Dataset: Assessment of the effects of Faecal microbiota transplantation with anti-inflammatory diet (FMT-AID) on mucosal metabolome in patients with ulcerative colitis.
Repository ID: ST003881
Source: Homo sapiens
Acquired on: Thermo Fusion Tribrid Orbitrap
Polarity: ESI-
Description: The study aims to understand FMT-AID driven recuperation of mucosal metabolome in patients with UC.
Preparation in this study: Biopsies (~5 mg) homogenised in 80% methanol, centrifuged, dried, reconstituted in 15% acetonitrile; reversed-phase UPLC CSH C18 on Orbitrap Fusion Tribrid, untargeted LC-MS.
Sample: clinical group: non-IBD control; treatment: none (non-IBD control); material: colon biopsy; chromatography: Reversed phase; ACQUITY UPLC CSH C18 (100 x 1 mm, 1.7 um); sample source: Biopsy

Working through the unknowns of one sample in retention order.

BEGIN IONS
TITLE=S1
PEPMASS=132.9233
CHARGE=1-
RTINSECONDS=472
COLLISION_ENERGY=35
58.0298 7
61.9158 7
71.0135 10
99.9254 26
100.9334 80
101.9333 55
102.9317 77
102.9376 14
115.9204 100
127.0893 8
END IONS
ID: Likely inorganic or metal-containing ion.

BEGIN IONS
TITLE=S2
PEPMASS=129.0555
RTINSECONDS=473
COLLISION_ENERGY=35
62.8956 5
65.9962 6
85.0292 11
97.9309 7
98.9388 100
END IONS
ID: Best ion formula, uncertain: C6H9O3-. May be an in-source fragment. Much of the strong signal is not assigned to this ion.

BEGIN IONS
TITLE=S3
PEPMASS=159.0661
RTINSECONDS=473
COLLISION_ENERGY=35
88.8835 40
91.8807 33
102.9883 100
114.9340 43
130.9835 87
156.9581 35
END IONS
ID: Best ion formula, uncertain: C7H11O4-. A better scan would help confirm this. Much of the strong signal is not assigned to this ion.

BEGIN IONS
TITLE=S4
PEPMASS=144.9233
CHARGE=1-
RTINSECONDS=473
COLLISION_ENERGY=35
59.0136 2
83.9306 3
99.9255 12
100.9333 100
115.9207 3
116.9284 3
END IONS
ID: Likely inorganic or metal-containing ion.

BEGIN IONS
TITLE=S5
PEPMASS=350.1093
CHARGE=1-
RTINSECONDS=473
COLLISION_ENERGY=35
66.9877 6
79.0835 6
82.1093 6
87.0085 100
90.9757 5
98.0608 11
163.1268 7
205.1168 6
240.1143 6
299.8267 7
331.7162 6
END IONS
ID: C13H20NO10-; most likely C13H21NO10 as [M-H]-. No structure assigned. Likely class: Organooxygen compounds. A better scan would help confirm this.
Peak assignments: 87.0085: C3H3O3-; 98.0608: C5H8NO-
Structure candidates for C13H21NO10 [M-H]-, most likely first: N-Acetyl-9-O-acetylneuraminic acid, CC(=O)NC1C(O)CC(O)(C(=O)O)OC1C(O)C(O)COC(C)=O (35%); 7-O-Acetyl-N-acetylneuraminic acid, CC(=O)NC1C(O)CC(O)(C(=O)O)OC1C(OC(C)=O)C(O)CO (10%); CC(=O)NC1C(OC(C)=O)CC(O)(C(=O)O)OC1C(O)C(O)CO (6%); not listed (49%)

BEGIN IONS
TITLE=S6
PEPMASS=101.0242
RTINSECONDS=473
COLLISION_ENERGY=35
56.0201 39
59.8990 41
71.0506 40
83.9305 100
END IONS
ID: Best ion formula, uncertain: C4H5O3-. May be an in-source fragment. The spectrum may be mixed.

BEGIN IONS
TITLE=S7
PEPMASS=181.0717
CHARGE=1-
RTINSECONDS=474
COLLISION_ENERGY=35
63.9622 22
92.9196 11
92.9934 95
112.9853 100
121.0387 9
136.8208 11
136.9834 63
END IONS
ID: Best ion formula, uncertain: C6H13O6-. Much of the strong signal is not assigned to this ion.

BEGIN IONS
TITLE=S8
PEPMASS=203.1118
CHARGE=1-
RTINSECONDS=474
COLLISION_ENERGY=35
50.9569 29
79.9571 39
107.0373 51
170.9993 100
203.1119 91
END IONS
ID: Composition C9H16NO4-; not identified further. The selected precursor is its M+1 isotope peak.

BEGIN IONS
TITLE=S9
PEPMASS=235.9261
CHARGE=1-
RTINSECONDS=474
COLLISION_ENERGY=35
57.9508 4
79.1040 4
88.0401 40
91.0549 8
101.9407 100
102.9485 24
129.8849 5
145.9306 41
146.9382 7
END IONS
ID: Likely inorganic or metal-containing ion.

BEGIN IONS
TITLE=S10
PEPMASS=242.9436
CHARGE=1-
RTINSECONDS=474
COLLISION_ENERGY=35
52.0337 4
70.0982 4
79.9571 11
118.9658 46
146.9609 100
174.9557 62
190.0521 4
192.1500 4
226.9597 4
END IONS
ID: Likely inorganic or metal-containing ion. A better scan would help confirm this.

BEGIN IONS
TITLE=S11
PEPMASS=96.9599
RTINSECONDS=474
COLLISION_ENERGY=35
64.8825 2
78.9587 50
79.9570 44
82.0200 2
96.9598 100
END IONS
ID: Likely inorganic or metal-containing ion.

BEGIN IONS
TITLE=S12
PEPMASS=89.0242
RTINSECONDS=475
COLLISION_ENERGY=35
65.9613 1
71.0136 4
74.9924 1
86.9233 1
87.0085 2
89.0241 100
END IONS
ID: C3H5O3-; most likely C3H6O3 as [M-H]-. No structure assigned.

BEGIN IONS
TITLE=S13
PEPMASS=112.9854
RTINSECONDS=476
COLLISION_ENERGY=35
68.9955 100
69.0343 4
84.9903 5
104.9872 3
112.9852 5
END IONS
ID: [M-H]- of C2HF3O2, probably Trifluoroacetic acid, O=C(O)C(F)(F)F. Likely class: Carboxylic acids and derivatives.
Peak assignments: 68.9955: CF3- loss of CO2; 84.9903: CF3O- loss of CO; 112.9852: precursor
Structure candidates for C2HF3O2 [M-H]-, most likely first: Trifluoroacetic acid, O=C(O)C(F)(F)F (81%); not listed (19%)

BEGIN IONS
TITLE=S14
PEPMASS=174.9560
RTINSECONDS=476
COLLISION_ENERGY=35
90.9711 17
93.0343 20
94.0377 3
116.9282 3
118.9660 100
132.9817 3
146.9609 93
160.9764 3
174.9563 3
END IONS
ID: Reads as calcium adduct ion (CaC3H3O6-).

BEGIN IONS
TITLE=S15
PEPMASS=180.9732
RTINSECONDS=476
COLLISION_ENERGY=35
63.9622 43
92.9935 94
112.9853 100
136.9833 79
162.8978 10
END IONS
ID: Tentatively Trifluoroacetic acid, O=C(O)C(F)(F)F (C2HF3O2, [M-H+HCOONa]-). This ion alone may not settle the call. The spectrum may be mixed.
Peak assignments: 112.9853: C2F3O2- loss of CHNaO2; 136.9833: C2HF3NaO2- loss of CO2

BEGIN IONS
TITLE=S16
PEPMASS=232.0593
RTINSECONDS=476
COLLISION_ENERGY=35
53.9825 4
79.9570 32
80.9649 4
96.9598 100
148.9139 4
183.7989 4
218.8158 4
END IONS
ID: Likely inorganic or metal-containing ion.

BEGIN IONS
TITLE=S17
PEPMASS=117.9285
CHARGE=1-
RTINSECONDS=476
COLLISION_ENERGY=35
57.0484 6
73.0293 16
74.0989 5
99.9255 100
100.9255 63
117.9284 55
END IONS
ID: Likely inorganic or metal-containing ion.

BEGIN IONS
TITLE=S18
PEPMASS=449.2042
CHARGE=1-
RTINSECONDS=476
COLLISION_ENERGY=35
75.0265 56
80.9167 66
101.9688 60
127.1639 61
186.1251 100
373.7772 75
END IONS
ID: Composition C21H29N4O7-; not identified further. A better scan would help confirm this. Much of the strong signal is not assigned to this ion.

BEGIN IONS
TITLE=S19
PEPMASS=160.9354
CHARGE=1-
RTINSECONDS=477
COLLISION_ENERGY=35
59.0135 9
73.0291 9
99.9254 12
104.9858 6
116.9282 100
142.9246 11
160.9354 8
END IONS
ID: Likely inorganic or metal-containing ion.

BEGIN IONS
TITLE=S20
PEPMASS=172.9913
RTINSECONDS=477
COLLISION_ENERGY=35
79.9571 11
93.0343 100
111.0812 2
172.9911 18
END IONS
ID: Tentatively Phenylsulfate, O=S(=O)(O)Oc1ccccc1 (C6H6O4S, [M-H]-). Likely class: Organic sulfuric acids and derivatives.
Peak assignments: 93.0343: C6H5O- loss of SO3; 172.9911: precursor
Structure candidates for C6H6O4S [M-H]-, most likely first: Phenylsulfate, O=S(=O)(O)Oc1ccccc1 (60%); not listed (40%)

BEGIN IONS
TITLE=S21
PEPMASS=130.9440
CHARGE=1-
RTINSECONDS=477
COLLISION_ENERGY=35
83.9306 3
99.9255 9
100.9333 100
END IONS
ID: Likely inorganic or metal-containing ion.

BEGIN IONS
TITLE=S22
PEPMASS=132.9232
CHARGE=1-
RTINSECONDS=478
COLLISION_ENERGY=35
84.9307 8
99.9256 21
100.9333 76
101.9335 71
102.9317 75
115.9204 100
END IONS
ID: Likely inorganic or metal-containing ion.

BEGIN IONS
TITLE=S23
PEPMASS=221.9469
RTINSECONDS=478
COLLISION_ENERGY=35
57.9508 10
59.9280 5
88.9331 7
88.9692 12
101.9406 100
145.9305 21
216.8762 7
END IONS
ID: Likely inorganic or metal-containing ion.

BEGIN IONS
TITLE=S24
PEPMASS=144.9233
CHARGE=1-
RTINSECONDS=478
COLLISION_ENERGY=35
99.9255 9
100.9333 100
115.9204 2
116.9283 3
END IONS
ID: Likely inorganic or metal-containing ion.

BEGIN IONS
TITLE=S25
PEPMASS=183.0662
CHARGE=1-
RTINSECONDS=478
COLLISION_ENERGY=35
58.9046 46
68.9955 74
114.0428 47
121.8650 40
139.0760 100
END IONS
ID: C9H11O4-; most likely C9H12O4 as [M-H]-. No structure assigned. Much of the strong signal is not assigned to this ion.

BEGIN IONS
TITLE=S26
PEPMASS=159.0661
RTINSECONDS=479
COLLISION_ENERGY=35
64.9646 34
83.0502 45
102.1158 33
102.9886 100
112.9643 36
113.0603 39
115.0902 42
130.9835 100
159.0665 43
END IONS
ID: Best ion formula, uncertain: C7H11O4-. Much of the strong signal is not assigned to this ion.

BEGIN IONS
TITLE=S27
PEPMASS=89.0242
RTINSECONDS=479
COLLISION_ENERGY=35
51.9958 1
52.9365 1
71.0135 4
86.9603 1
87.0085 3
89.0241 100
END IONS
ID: C3H5O3-; most likely C3H6O3 as [M-H]-. No structure assigned.

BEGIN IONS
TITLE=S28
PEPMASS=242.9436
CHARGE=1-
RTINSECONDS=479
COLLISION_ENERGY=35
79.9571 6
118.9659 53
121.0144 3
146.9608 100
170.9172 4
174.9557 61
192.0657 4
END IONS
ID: Likely inorganic or metal-containing ion. A better scan would help confirm this.

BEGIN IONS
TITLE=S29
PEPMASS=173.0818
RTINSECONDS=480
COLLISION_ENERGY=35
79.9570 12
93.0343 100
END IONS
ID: Composition C8H13O4-; not identified further. A better scan would help confirm this. The spectrum may be mixed.
Peak assignments: 93.0343: C6H5O- loss of C2H8O3
